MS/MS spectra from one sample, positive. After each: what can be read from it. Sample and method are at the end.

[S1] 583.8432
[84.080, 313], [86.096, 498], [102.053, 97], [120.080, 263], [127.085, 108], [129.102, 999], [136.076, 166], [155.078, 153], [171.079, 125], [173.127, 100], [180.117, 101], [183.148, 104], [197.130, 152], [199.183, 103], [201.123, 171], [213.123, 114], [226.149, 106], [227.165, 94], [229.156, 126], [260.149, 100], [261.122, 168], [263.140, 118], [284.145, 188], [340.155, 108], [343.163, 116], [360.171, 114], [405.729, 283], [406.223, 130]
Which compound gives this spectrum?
Small ions: 136.076 C8H10NO+, 129.102 C6H13N2O+, 120.080 C8H10N+, 86.096 C5H12N+, 84.080 C5H10N+. Retention time: 153 s.

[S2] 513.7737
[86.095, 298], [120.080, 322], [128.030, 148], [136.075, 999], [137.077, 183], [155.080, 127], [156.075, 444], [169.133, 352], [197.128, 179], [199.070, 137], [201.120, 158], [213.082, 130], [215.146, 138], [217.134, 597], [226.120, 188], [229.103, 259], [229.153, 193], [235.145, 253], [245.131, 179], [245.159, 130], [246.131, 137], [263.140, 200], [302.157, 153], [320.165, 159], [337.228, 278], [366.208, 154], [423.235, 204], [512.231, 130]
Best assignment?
Small ions: 120.080 C8H10N+, 86.095 C5H12N+. Retention time: 156 s.

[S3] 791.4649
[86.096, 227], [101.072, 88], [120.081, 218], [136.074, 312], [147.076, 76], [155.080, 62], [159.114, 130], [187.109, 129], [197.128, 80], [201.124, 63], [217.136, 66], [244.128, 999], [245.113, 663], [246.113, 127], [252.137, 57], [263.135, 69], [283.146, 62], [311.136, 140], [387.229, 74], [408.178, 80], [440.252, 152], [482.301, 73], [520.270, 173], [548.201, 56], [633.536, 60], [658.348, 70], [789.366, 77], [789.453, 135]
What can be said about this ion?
Small ions: 147.076 C5H11N2O3+, 120.081 C8H10N+, 86.096 C5H12N+. Retention time: 159 s.

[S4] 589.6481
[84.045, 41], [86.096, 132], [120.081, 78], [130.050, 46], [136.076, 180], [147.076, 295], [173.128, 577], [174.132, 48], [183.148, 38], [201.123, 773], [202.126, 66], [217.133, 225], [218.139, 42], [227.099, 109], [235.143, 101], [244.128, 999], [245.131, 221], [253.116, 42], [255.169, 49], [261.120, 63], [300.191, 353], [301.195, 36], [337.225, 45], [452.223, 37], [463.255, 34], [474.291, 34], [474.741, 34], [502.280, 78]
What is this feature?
Small ions: 136.076 C8H10NO+, 120.081 C8H10N+, 86.096 C5H12N+. Retention time: 168 s.

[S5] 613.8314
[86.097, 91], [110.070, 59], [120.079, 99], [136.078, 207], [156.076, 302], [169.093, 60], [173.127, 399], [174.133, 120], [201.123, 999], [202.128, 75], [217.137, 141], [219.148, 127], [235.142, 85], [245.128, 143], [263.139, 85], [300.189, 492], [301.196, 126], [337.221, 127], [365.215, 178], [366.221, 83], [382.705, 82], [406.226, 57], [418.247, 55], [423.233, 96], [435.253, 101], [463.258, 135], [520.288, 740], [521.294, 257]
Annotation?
Small ions: 156.076 C6H10N3O2+, 110.070 C5H8N3+, 86.097 C5H12N+. Retention time: 169 s.

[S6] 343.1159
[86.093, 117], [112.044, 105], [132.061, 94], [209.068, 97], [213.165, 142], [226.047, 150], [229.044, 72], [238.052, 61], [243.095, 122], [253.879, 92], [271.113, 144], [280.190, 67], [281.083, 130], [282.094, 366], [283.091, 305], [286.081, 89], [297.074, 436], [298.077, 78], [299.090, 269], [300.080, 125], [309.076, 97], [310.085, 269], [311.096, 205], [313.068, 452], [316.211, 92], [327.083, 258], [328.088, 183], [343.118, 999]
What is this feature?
Ion formula C19H19O6+; adduct and structure open. This scan alone may not settle the call. Retention time: 298 s.

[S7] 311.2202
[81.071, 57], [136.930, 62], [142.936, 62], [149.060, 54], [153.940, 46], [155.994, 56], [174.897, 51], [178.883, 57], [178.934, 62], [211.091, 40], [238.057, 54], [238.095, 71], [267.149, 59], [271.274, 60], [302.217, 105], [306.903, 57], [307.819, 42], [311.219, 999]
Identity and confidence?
Tentative composition C16H32NaO4+. Another ion of the same compound would help confirm this. Retention time: 315 s.

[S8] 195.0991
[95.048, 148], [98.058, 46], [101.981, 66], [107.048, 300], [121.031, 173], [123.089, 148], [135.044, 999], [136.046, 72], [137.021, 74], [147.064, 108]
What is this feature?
Tentative composition C9H16NaO3+. This scan alone may not settle the call. Some main peaks are unassigned, so the spectrum may be mixed. Retention time: 331 s.

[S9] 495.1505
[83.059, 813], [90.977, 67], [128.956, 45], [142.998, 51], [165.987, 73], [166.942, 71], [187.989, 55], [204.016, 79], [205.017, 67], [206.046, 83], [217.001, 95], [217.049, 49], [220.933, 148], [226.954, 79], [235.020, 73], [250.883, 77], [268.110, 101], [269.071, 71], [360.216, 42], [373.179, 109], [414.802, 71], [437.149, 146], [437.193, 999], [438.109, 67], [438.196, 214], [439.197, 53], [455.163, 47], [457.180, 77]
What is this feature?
Small ions: 142.998 C5H3O5+, 83.059 C4H7N2+. Retention time: 332 s.

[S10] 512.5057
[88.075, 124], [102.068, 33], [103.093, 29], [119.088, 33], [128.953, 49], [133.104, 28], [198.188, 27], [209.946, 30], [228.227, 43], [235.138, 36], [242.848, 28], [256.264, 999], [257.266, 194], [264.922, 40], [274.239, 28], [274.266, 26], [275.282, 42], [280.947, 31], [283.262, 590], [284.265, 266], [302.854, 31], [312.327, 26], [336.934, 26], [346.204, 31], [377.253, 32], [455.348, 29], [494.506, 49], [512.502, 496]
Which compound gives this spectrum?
Ion formula C32H66NO3+; adduct and structure open. This scan alone may not settle the call. Retention time: 404 s.

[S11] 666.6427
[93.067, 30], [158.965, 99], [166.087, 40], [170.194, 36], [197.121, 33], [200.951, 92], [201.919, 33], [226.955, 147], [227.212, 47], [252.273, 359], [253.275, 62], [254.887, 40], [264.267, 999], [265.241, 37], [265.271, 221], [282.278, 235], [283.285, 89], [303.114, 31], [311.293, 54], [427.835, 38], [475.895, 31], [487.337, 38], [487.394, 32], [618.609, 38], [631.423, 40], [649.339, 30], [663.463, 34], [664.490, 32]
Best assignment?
Likely the lipid Cer 42:1;O3 (C42H83NO4, [M+H]+). (p = 0.76). Retention time: 406 s.
Peak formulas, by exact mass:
  264.267 C18H34N+
  282.278 C18H36NO+
  311.293 C20H39O2+

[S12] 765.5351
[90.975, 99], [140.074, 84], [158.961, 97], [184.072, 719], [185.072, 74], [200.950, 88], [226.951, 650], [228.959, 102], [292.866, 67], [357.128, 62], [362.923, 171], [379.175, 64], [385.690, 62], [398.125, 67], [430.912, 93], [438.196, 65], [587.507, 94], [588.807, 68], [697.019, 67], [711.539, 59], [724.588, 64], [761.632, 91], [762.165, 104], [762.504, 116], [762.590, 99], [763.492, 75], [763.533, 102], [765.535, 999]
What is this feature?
Tentative composition C39H78N2O10P+. This scan alone may not settle the call. Retention time: 418 s.

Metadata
Organism: Cutibacterium acnes
Acquired on: maXis
This injection: material: bacterial culture; time: 72 h anaerobic incubation; extract: methanol; method: polar C18 reverse phase, positive ESI, maXis Q-ToF; strain: Propionibacterium acnes HL036PA2; medium: fecal culture medium with bile salts
Data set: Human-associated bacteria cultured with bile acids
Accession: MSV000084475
